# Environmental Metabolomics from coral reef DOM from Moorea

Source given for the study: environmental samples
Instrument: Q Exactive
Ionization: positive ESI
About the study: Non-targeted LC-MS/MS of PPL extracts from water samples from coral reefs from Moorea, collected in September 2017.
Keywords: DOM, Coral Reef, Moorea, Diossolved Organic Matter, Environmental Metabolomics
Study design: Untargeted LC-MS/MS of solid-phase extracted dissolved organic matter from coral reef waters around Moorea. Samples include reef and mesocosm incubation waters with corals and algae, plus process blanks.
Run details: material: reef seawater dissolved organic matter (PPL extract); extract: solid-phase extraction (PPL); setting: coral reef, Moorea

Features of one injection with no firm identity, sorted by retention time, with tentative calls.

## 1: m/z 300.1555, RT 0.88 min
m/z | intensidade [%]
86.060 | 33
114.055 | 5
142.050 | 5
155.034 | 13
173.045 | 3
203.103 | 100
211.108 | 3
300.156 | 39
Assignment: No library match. No formula scored well. Small ions: 155.034 C7H7O4+, 142.050 C6H8NO3+, 86.060 C4H8NO+.

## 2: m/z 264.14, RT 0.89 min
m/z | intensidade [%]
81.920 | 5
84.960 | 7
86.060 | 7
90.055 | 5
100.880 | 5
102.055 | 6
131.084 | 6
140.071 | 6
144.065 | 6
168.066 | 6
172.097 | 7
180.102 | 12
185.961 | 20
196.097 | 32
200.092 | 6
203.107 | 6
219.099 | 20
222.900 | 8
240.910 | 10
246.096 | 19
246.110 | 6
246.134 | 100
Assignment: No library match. No formula scored well. Small ions: 172.097 C8H14NO3+, 102.055 C4H8NO2+, 86.060 C4H8NO+.

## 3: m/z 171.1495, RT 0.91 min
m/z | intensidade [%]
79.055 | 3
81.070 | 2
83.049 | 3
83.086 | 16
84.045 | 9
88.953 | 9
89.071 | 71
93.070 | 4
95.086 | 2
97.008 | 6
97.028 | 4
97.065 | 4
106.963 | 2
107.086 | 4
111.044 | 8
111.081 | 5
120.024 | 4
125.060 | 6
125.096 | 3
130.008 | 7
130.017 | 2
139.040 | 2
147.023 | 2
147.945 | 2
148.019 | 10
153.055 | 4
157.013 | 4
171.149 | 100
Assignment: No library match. No formula scored well. Small ions: 111.081 C7H11O+, 97.065 C6H9O+, 89.071 C3H9N2O+, 84.045 C4H6NO+, 83.086 C6H11+.

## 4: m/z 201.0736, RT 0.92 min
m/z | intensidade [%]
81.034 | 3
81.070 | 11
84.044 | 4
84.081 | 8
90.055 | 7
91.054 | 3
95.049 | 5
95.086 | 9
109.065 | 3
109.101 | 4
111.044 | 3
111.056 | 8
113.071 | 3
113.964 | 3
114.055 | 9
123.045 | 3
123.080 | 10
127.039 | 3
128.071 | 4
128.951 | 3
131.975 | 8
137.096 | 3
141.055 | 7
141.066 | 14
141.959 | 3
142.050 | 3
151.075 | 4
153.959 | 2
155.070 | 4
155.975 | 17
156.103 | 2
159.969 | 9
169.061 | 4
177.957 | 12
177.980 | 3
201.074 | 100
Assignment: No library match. No formula scored well. Small ions: 169.061 C7H9N2O3+, 142.050 C6H8NO3+, 141.066 C6H9N2O2+, 128.071 C6H10NO2+, 127.039 C6H7O3+, 111.056 C5H7N2O+, 91.054 C7H7+, 90.055 C3H8NO2+, 84.044 C4H6NO+. Often a marker: 91.054 (benzyl or tropylium), 84.044 (glutamate or glutamine fragment); isomers are possible.

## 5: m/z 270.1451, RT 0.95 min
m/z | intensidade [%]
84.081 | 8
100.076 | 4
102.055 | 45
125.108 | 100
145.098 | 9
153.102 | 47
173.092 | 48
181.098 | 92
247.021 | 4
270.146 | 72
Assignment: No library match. No formula scored well. Small ions: 173.092 C7H13N2O3+, 153.102 C8H13N2O+, 145.098 C6H13N2O2+, 125.108 C7H13N2+, 102.055 C4H8NO2+, 84.081 C5H10N+.

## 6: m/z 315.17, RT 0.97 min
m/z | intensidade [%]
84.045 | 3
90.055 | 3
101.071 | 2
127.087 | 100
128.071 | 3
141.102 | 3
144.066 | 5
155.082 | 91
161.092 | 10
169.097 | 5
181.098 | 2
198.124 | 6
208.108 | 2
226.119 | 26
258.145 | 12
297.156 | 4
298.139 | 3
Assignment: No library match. No formula scored well. Small ions: 161.092 C6H13N2O3+, 155.082 C7H11N2O2+, 127.087 C6H11N2O+.

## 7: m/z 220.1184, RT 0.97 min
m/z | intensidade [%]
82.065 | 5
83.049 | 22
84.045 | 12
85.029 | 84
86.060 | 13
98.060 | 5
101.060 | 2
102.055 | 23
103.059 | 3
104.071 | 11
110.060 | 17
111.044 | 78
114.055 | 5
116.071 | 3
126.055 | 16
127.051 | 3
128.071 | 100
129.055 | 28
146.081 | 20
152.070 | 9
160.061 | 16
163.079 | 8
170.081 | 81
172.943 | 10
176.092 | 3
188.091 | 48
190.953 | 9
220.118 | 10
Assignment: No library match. No formula scored well. Small ions: 160.061 C6H10NO4+, 146.081 C6H12NO3+, 129.055 C6H9O3+, 128.071 C6H10NO2+, 114.055 C5H8NO2+, 104.071 C4H10NO2+, 102.055 C4H8NO2+, 86.060 C4H8NO+, 85.029 C4H5O2+, 84.045 C4H6NO+, 83.049 C5H7O+, 82.065 C5H8N+.

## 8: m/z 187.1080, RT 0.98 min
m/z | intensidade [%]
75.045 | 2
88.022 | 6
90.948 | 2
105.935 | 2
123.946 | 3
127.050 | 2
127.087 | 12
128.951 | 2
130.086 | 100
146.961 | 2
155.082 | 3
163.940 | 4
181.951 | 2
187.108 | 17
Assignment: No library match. No formula scored well. Small ions: 130.086 C6H12NO2+, 127.087 C6H11N2O+.
